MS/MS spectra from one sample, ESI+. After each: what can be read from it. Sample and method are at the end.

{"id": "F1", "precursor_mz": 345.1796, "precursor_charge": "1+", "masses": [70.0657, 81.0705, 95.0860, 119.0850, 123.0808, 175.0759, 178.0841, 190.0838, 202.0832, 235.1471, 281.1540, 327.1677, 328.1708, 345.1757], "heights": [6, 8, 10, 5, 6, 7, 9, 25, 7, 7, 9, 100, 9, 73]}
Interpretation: Fragments with one fitting formula: 123.0808 C8H11O+, 95.0860 C7H11+. Retention 3.4 min.

{"id": "F2", "precursor_mz": 578.3005, "precursor_charge": "1+", "masses": [86.0970, 120.0810, 160.0424, 165.1022, 188.0379, 199.1806, 201.1233, 205.0639, 225.1236, 227.1754, 231.1127, 289.1006, 344.1963, 352.1329], "heights": [100, 47, 13, 6, 5, 10, 6, 10, 8, 4, 50, 4, 26, 5], "label": ["C5H12N+", "C8H10N+", "C6H10NO2S+", "C9H13N2O+", "C7H10NO3S+", "C11H23N2O+", "C9H17N2O3+", "C7H13N2O3S+", "C11H17N2O3+", "C12H23N2O2+", "C13H15N2O2+", "", "C11H30N5O5S+", "C16H22N3O4S+"]}
Interpretation: Best ion formula, uncertain: C28H44N5O6S+. (p = 0.65). Retention 3.4 min.

{"id": "F3", "precursor_mz": 253.1416, "precursor_charge": "1+", "masses": [81.0707, 109.0651, 109.1016, 119.0859, 121.1015, 133.1014, 161.1325, 169.1014, 183.1177, 197.1340, 207.1365, 211.1484, 235.1333, 253.1406], "heights": [9, 6, 6, 8, 6, 6, 6, 10, 7, 6, 6, 6, 11, 100], "label": ["C6H9+ (loss of C6H13NaO4)", "C7H9O+ (loss of C5H13NaO3)", "C8H13+ (loss of C4H9NaO4)", "C9H11+ (loss of C3H11NaO4)", "C9H13+ (loss of C3H9NaO4)", "C10H13+ (loss of C2H9NaO4)", "C12H17+ (loss of H5NaO4)", "", "", "", "C11H20NaO2+ (loss of CH2O2)", "", "", "C12H22NaO4+ precursor"]}
Interpretation: Best ion formula, uncertain: C12H22NaO4+. The call may need more than this one scan. (p = 0.64). Retention 3.4 min.

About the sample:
Species: Rattus norvegicus
Instrument: Q Exactive
Strain: Sprague Dawley
Treatment: control diet
Material: feces
Latitude and longitude as deposited: 42.06 N, 87.67 W
Extract: methanol-water methanol-water (1:1)
Method: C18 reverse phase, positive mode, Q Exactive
Time: time point 2
Study: ONR Primary - Stool and Plasma
